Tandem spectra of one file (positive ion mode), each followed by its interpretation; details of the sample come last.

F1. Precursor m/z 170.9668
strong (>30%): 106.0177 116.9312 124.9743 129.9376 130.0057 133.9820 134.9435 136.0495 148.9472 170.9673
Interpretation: Reads as inorganic or metal-containing ion. A better scan would help confirm this. tR 1.5 min.

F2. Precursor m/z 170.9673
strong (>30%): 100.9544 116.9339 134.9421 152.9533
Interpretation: Reads as inorganic or metal-containing ion. tR 1.7 min.

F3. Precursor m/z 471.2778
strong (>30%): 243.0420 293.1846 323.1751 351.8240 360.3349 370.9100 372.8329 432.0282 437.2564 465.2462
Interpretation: Best ion formula, uncertain: C26H40NaO6+. Another ion of the same compound would help confirm this. Some main peaks are unassigned, so the spectrum may be mixed. tR 4.6 min.

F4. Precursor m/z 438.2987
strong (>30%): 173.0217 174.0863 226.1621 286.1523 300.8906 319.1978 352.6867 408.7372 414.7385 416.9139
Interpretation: Best ion formula, uncertain: C21H45NO6P+. A better scan would help confirm this. tR 6.6 min.

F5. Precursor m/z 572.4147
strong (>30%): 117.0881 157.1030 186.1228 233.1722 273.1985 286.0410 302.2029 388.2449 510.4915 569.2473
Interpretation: Best ion formula, uncertain: C31H58NO8+. This spectrum alone may not be enough to confirm it. tR 7.7 min.

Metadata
Listed for the study as a whole: Acropora, Porites
MS platform: maXis
This injection: extract: 70% methanol; setting: Starbuck island; transect sample: A; material: coral or algae tissue disc; method: maXis qTOF positive mode
Dataset: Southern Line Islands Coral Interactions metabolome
